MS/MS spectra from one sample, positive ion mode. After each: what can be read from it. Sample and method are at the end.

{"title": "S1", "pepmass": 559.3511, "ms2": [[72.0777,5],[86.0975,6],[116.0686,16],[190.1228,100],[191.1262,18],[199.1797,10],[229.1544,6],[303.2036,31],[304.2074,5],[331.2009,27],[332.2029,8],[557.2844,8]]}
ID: Ion C30H47N4O6+, likely [M+H]+ of C30H46N4O6; structure open. (p = 0.74). RT 4.3 min.
Assigned peaks: 190.1228 = C12H16NO+; 199.1797 = C11H23N2O+; 229.1544 = C11H21N2O3+; 303.2036 = C18H27N2O2+; 331.2009 = C19H27N2O3+

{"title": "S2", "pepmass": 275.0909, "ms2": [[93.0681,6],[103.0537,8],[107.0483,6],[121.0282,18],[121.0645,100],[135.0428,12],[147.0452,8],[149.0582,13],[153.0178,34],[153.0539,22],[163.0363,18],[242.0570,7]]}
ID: [M+H]+ of C15H14O5; best candidate, uncertain: 6'-Hydroxy-O-desmethylangolensin, CC(C(=O)c1c(O)cc(O)cc1O)c1ccc(O)cc1. (p = 0.65). RT 4.3 min.
Structure candidates for C15H14O5 [M+H]+, most likely first: 6'-Hydroxy-O-desmethylangolensin, CC(C(=O)c1c(O)cc(O)cc1O)c1ccc(O)cc1, p=65%; 5'-Hydroxy-O-desmethylangolensin, CC(C(=O)c1cc(O)c(O)cc1O)c1ccc(O)cc1, p=6%; none of these, p=29%
Assigned peaks: 103.0537 = C8H7+; 107.0483 = C7H7O+; 121.0282 = C7H5O2+; 121.0645 = C8H9O+; 135.0428 = C8H7O2+; 149.0582 = C9H9O2+; 153.0178 = C7H5O4+; 153.0539 = C8H9O3+

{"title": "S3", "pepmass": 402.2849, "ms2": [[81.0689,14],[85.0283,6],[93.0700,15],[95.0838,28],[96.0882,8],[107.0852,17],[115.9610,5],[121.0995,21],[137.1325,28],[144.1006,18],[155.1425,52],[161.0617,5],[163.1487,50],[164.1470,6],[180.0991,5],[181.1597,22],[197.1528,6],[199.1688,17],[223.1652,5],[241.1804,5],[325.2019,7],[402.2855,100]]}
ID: Ion C21H40NO6+, likely [M+H]+ of C21H39NO6; structure open. (p = 0.88). RT 4.5 min.
Assigned peaks: 81.0689 = C6H9+; 85.0283 = C4H5O2+; 93.0700 = C7H9+; 107.0852 = C8H11+; 137.1325 = C10H17+; 144.1006 = C7H14NO2+; 155.1425 = C10H19O+; 197.1528 = C12H21O2+; 199.1688 = C12H23O2+; 402.2855 = C21H40NO6+ precursor

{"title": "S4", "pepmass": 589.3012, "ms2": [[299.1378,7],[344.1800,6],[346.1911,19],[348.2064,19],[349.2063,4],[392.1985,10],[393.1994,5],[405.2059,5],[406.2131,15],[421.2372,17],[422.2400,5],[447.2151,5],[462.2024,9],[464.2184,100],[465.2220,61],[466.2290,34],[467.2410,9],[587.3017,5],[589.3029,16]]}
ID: Ion C33H41N4O6+, likely [M+H]+ of C33H40N4O6; structure open. Class: Tetrapyrroles and derivatives. (p = 0.86). RT 4.6 min.
Structure candidates for C33H40N4O6 [M+H]+, most likely first: CC=C1C(=CC2=NC(=Cc3[nH]c(CC4NC(=O)C(CC)=C4C)c(C)c3CCC(=O)O)C(CCC(=O)O)=C2C)NC(=O)C1C (in silico), p=13%; none of these, p=87%
Assigned peaks: 299.1378 = C17H19N2O3+; 344.1800 = C15H26N3O6+; 348.2064 = C22H26N3O+; 349.2063 = C14H29N4O6+; 392.1985 = C28H26NO+; 393.1994 = C20H29N2O6+; 405.2059 = C26H29O4+; 447.2151 = C28H31O5+; 465.2220 = C26H31N3O5+•; 466.2290 = C26H32N3O5+; 589.3029 = C33H41N4O6+ precursor

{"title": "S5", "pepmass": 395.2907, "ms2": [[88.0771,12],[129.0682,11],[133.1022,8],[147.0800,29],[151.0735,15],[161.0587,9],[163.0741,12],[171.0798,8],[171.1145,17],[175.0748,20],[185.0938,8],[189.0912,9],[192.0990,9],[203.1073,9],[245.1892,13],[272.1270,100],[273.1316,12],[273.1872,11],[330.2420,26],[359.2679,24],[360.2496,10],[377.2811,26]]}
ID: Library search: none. Formula: undetermined. Mass differences fit 2 H2O to 359.2679. RT 4.7 min.

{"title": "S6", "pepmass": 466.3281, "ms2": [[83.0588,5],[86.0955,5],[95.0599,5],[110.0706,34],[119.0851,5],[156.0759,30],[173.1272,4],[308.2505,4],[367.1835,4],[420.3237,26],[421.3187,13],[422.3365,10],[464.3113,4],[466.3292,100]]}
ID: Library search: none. Formula: undetermined. Mass differences fit CO2 to 422.3365. Low-mass fragments fit 156.0759 C6H10N3O2+, 119.0851 C9H11+, 110.0706 C5H8N3+, 95.0599 C5H7N2+, 86.0955 C5H12N+. Commonly read as 110.0706 (histidine immonium), though other structures fit. RT 4.7 min.

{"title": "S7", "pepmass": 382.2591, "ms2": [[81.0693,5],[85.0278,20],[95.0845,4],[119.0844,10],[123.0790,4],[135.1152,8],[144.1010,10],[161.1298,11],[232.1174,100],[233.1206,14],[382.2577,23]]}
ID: Ion C21H36NO5+, likely [M+H]+ of C21H35NO5; structure open. (p = 0.76). RT 4.9 min.
Assigned peaks: 81.0693 = C6H9+; 85.0278 = C4H5O2+; 95.0845 = C7H11+; 119.0844 = C9H11+; 123.0790 = C8H11O+; 135.1152 = C10H15+; 144.1010 = C7H14NO2+; 232.1174 = C10H18NO5+; 382.2577 = C21H36NO5+ precursor

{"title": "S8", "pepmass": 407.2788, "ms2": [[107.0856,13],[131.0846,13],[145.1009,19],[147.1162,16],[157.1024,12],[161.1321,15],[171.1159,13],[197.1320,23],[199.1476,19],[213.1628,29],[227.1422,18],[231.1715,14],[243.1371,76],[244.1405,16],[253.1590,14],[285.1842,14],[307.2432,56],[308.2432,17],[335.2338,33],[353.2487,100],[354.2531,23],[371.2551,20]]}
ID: [M+H]+ of C24H38O5, probably 3-alpha-7-beta-12-keto, CC(CCC(=O)O)C1CCC2C3C(O)CC4CC(O)CCC4(C)C3CC(=O)C12C. RT 4.9 min.

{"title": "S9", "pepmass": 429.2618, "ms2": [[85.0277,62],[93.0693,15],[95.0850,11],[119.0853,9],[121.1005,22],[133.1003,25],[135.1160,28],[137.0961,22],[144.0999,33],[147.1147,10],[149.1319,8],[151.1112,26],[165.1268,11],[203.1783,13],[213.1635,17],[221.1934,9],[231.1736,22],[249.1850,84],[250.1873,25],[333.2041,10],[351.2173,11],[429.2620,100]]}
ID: Ion formula probably C24H38NaO5+. A better scan would help confirm this. (p = 0.66). RT 4.9 min.
Structure candidates for C24H38O5 [M+Na]+, most likely first: 3-alpha-7-beta-12-keto, CC(CCC(=O)O)C1CCC2C3C(O)CC4CC(O)CCC4(C)C3CC(=O)C12C, p=14%; none of these, p=86%
Assigned peaks: 85.0277 = C4H5O2+; 93.0693 = C7H9+; 95.0850 = C7H11+; 119.0853 = C9H11+; 121.1005 = C9H13+; 133.1003 = C10H13+; 135.1160 = C10H15+; 137.0961 = C9H13O+; 149.1319 = C11H17+; 151.1112 = C10H15O+; 165.1268 = C11H17O+; 203.1783 = C15H23+; 213.1635 = C16H21+; 231.1736 = C16H23O+; 249.1850 = C16H25O2+; 333.2041 = C20H29O4+; 429.2620 = C24H38NaO5+ precursor

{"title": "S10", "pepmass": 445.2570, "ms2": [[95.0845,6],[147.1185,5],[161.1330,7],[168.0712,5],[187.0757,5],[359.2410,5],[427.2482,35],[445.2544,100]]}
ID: The ion is C24H38NaO6+. A better scan would help confirm this. RT 5.1 min.

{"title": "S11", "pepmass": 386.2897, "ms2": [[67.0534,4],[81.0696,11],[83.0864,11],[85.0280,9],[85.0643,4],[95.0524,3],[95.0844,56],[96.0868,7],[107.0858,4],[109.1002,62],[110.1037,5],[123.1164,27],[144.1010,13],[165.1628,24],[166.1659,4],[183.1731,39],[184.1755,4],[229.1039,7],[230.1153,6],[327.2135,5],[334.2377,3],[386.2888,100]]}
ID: Ion C21H40NO5+, likely [M+H]+ of C21H39NO5; structure open. (p = 0.84). RT 5.3 min.
Assigned peaks: 67.0534 = C5H7+; 81.0696 = C6H9+; 85.0280 = C4H5O2+; 85.0643 = C5H9O+; 95.0844 = C7H11+; 107.0858 = C8H11+; 109.1002 = C8H13+; 123.1164 = C9H15+; 144.1010 = C7H14NO2+; 165.1628 = C12H21+; 183.1731 = C12H23O+; 327.2135 = C18H31O5+; 334.2377 = C20H32NO3+; 386.2888 = C21H40NO5+ precursor

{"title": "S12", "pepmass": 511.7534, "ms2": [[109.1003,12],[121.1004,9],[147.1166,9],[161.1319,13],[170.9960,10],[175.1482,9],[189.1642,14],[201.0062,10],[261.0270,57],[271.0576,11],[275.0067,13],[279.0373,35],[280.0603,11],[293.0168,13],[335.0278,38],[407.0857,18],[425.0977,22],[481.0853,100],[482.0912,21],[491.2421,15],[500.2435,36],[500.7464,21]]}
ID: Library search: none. Formula: undetermined. Low-mass fragments fit 161.1319 C12H17+, 147.1166 C11H15+, 121.1004 C9H13+, 109.1003 C8H13+. RT 5.3 min.

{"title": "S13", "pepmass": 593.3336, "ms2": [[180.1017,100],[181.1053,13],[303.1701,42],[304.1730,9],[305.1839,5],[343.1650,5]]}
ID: [M+H]+ of C33H44N4O6; best candidate, uncertain: Urobilinogen, CCC1=C(C)C(Cc2[nH]c(Cc3[nH]c(CC4NC(=O)C(C)=C4CC)c(C)c3CCC(=O)O)c(CCC(=O)O)c2C)NC1=O. Class: Tetrapyrroles and derivatives. (p = 0.65). RT 5.3 min.
Structure candidates for C33H44N4O6 [M+H]+, most likely first: Urobilinogen, CCC1=C(C)C(Cc2[nH]c(Cc3[nH]c(CC4NC(=O)C(C)=C4CC)c(C)c3CCC(=O)O)c(CCC(=O)O)c2C)NC1=O, p=65%; CCC1=C(C)C(Cc2[nH]c(Cc3[nH]c(CC4NC(=O)C(CC)=C4C)c(C)c3CCC(=O)O)c(CCC(=O)O)c2C)NC1=O, p=6%; none of these, p=29%
Assigned peaks: 180.1017 = C10H14NO2+; 303.1701 = C17H23N2O3+; 305.1839 = C17H25N2O3+; 343.1650 = C19H23N2O4+

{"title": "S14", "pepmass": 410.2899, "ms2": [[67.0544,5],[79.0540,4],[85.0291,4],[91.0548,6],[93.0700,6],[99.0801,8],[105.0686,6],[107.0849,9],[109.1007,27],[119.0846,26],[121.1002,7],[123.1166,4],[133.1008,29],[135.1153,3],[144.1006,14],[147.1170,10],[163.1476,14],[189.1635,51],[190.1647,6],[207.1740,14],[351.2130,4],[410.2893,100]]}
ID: Ion C23H40NO5+, likely [M+H]+ of C23H39NO5; structure open. (p = 0.83). RT 5.4 min.
Assigned peaks: 67.0544 = C5H7+; 79.0540 = C6H7+; 93.0700 = C7H9+; 99.0801 = C6H11O+; 105.0686 = C8H9+; 107.0849 = C8H11+; 109.1007 = C8H13+; 119.0846 = C9H11+; 121.1002 = C9H13+; 123.1166 = C9H15+; 133.1008 = C10H13+; 135.1153 = C10H15+; 144.1006 = C7H14NO2+; 147.1170 = C11H15+; 163.1476 = C12H19+; 189.1635 = C14H21+; 207.1740 = C14H23O+; 351.2130 = C20H31O5+; 410.2893 = C23H40NO5+ precursor

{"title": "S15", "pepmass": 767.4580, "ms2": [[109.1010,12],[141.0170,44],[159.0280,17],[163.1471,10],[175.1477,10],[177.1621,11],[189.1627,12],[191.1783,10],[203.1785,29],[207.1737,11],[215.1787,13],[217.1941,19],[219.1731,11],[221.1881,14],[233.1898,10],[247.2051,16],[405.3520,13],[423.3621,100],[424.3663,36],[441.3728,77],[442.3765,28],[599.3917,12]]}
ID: Likely Soyasaponin IV, CC1(C)CC(O)C2(C)CCC3(C)C(=CCC4C5(C)CCC(OC6OC(C(=O)O)C(O)C(O)C6OC6OCC(O)C(O)C6O)C(C)(CO)C5CCC43C)C2C1 or a close isomer (C41H66O13, [M+H]+). (p = 0.85). RT 5.5 min.
Structure candidates for C41H66O13 [M+H]+, most likely first: Soyasaponin IV, CC1(C)CC(O)C2(C)CCC3(C)C(=CCC4C5(C)CCC(OC6OC(C(=O)O)C(O)C(O)C6OC6OCC(O)C(O)C6O)C(C)(CO)C5CCC43C)C2C1, p=31%; CC1(C)CC(O)C2(C)CCC3(C)C(=CCC4C5(C)CCC(OC6OC(C(=O)O)C(O)C(O)C6OC6OC(CO)C(O)C6O)C(C)(CO)C5CCC43C)C2C1, p=5%; none of these, p=64%
Assigned peaks: 109.1010 = C8H13+; 141.0170 = C6H5O4+; 159.0280 = C6H7O5+; 163.1471 = C12H19+; 175.1477 = C13H19+; 177.1621 = C13H21+; 189.1627 = C14H21+; 191.1783 = C14H23+; 203.1785 = C15H23+; 207.1737 = C14H23O+; 215.1787 = C16H23+; 217.1941 = C16H25+; 219.1731 = C15H23O+; 221.1881 = C15H25O+; 233.1898 = C16H25O+; 247.2051 = C17H27O+; 405.3520 = C30H45+; 423.3621 = C30H47O+; 441.3728 = C30H49O2+; 599.3917 = C36H55O7+

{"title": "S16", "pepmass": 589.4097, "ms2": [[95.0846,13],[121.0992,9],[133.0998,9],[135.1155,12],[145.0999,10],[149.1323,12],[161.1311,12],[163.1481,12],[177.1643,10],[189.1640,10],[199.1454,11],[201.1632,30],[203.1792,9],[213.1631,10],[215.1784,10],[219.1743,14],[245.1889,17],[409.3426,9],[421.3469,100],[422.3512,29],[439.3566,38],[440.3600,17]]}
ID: Ion C35H57O7+, likely [M+H]+ of C35H56O7; structure open. (p = 0.78). RT 5.5 min.
Assigned peaks: 95.0846 = C7H11+; 133.0998 = C10H13+; 135.1155 = C10H15+; 145.0999 = C11H13+; 149.1323 = C11H17+; 161.1311 = C12H17+; 163.1481 = C12H19+; 201.1632 = C15H21+; 203.1792 = C15H23+; 213.1631 = C16H21+; 215.1784 = C16H23+; 219.1743 = C15H23O+; 245.1889 = C17H25O+; 409.3426 = C29H45O+; 421.3469 = C30H45O+; 439.3566 = C30H47O2+

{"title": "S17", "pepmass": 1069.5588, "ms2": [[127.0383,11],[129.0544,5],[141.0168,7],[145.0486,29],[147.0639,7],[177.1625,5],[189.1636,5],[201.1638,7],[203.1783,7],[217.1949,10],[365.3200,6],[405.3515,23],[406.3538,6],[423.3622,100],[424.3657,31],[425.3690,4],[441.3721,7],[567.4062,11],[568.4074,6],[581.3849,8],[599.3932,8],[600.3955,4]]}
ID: Likely Soyasaponin bg, CC1=C(O)C(=O)CC(OC2CC(C)(C)CC3C4=CCC5C6(C)CCC(OC7OC(C(=O)O)C(O)C(O)C7OC7OC(CO)C(O)C(O)C7OC7OC(C)C(O)C(O)C7O)C(C)(CO)C6CCC5(C)C4(C)CCC23C)O1 or a close isomer (C54H84O21, [M+H]+). (p = 0.72). RT 5.6 min.
Structure candidates for C54H84O21 [M+H]+, most likely first: Soyasaponin bg, CC1=C(O)C(=O)CC(OC2CC(C)(C)CC3C4=CCC5C6(C)CCC(OC7OC(C(=O)O)C(O)C(O)C7OC7OC(CO)C(O)C(O)C7OC7OC(C)C(O)C(O)C7O)C(C)(CO)C6CCC5(C)C4(C)CCC23C)O1, p=72%; none of these, p=28%
Assigned peaks: 127.0383 = C6H7O3+; 129.0544 = C6H9O3+; 141.0168 = C6H5O4+; 145.0486 = C6H9O4+; 147.0639 = C6H11O4+; 177.1625 = C13H21+; 189.1636 = C14H21+; 201.1638 = C15H21+; 203.1783 = C15H23+; 217.1949 = C16H25+; 365.3200 = C27H41+; 405.3515 = C30H45+; 423.3622 = C30H47O+; 441.3721 = C30H49O2+; 599.3932 = C36H55O7+

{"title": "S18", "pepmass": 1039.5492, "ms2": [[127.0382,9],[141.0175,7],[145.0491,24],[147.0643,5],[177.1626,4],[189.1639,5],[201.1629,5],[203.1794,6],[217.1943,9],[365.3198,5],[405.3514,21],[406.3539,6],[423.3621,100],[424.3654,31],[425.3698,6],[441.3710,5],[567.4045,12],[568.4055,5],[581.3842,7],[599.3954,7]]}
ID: Likely 3-Rha(1-2)Ara(1-2)GluA-22-DDMP Soyasaponenol B (NMR), CC1=C(O)C(=O)CC(OC2CC(C)(C)CC3C4=CCC5C6(C)CCC(OC7OC(C(=O)O)C(O)C(O)C7OC7OCC(O)C(O)C7OC7OC(C)C(O)C(O)C7O)C(C)(CO)C6CCC5(C)C4(C)CCC23C)O1 or a close isomer (C53H82O20, [M+H]+). Class: Organooxygen compounds. (p = 0.80). RT 5.7 min.
Structure candidates for C53H82O20 [M+H]+, most likely first: 3-Rha(1-2)Ara(1-2)GluA-22-DDMP Soyasaponenol B (NMR), CC1=C(O)C(=O)CC(OC2CC(C)(C)CC3C4=CCC5C6(C)CCC(OC7OC(C(=O)O)C(O)C(O)C7OC7OCC(O)C(O)C7OC7OC(C)C(O)C(O)C7O)C(C)(CO)C6CCC5(C)C4(C)CCC23C)O1, p=80%; none of these, p=20%
Assigned peaks: 127.0382 = C6H7O3+; 141.0175 = C6H5O4+; 145.0491 = C6H9O4+; 147.0643 = C6H11O4+; 177.1626 = C13H21+; 189.1639 = C14H21+; 201.1629 = C15H21+; 203.1794 = C15H23+; 217.1943 = C16H25+; 365.3198 = C27H41+; 405.3514 = C30H45+; 423.3621 = C30H47O+; 441.3710 = C30H49O2+; 599.3954 = C29H59O12+

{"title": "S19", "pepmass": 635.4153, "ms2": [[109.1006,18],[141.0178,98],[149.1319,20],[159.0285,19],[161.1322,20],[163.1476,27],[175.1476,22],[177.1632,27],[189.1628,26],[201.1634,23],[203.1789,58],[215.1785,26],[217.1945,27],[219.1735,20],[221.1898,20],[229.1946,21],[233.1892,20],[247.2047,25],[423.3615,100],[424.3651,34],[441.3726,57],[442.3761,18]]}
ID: Ion C36H59O9+, likely [M+H]+ of C36H58O9; structure open. (p = 0.87). RT 5.7 min.
Structure candidates for C36H58O9 [M+H]+, most likely first: soyasapogenol B 3-O-beta-glucuronide, CC1(C)CC(O)C2(C)CCC3(C)C(=CCC4C5(C)CCC(OC6OC(C(=O)O)C(O)C(O)C6O)C(C)(CO)C5CCC43C)C2C1, p=17%; none of these, p=83%
Assigned peaks: 109.1006 = C8H13+; 141.0178 = C6H5O4+; 149.1319 = C11H17+; 159.0285 = C6H7O5+; 161.1322 = C12H17+; 163.1476 = C12H19+; 175.1476 = C13H19+; 177.1632 = C13H21+; 189.1628 = C14H21+; 201.1634 = C15H21+; 203.1789 = C15H23+; 215.1785 = C16H23+; 217.1945 = C16H25+; 219.1735 = C15H23O+; 221.1898 = C15H25O+; 229.1946 = C17H25+; 233.1892 = C16H25O+; 247.2047 = C17H27O+; 423.3615 = C30H47O+; 441.3726 = C30H49O2+

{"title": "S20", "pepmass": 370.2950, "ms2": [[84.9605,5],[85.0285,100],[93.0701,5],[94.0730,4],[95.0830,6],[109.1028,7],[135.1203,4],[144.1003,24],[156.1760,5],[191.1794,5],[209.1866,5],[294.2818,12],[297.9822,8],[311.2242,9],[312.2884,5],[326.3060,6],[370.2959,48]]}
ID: Tentatively the lipid CAR 14:1 (C21H40NO4, [M]+). A better scan would help confirm this. (p = 0.56). RT 5.8 min.
Assigned peaks: 85.0285 = C4H5O2+; 93.0701 = C7H9+; 144.1003 = C7H14NO2+; 191.1794 = C14H23+; 312.2884 = C19H38NO2+; 370.2959 = C21H40NO4+ precursor

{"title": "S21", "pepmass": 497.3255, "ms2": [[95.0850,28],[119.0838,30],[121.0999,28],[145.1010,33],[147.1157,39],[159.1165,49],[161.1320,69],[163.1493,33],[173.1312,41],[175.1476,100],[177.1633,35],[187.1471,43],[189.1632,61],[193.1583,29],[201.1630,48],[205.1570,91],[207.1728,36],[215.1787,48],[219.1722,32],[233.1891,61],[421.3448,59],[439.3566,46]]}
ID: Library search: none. Formula candidates: C31H45O5+ (87% of fragment height). If C31H45O5+: fragment formulas: 233.1891 C16H25O+, 219.1722 C15H23O+, 215.1787 C16H23+, 207.1728 C14H23O+, 205.1570 C14H21O+, 201.1630 C15H21+, 193.1583 C13H21O+, 189.1632 C14H21+, 187.1471 C14H19+, 177.1633 C13H21+, 175.1476 C13H19+, 173.1312 C13H17+, 161.1320 C12H17+, 159.1165 C12H15+, 147.1157 C11H15+, 145.1010 C11H13+, 121.0999 C9H13+, 95.0850 C7H11+. RT 5.9 min.

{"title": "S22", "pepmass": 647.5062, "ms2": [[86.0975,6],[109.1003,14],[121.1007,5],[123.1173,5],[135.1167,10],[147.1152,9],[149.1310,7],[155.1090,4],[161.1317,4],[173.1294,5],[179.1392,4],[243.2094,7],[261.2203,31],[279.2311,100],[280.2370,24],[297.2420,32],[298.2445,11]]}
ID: Ion formula probably C36H71O9+. (p = 0.57). RT 6.0 min.
Assigned peaks: 109.1003 = C8H13+; 121.1007 = C9H13+; 135.1167 = C10H15+; 147.1152 = C11H15+; 149.1310 = C11H17+; 161.1317 = C12H17+; 243.2094 = C18H27+; 261.2203 = C18H29O+; 279.2311 = C18H31O2+; 297.2420 = C18H33O3+

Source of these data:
Source: Mus musculus
MS platform: maXis
Study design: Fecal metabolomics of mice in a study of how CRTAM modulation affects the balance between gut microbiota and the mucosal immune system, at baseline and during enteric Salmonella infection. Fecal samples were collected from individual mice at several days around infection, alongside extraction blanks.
This injection: material: feces; method: C18 reverse phase, positive ESI, Bruker maXis Impact; health: unhealthy (Salmonella infected); extract: 50% methanol; treatment: Salmonella infection; sex: female; time: day 11
Title: SEED - Mouse Fecal Samples
Tags: mouse, fecal, CMI, SEED
Repository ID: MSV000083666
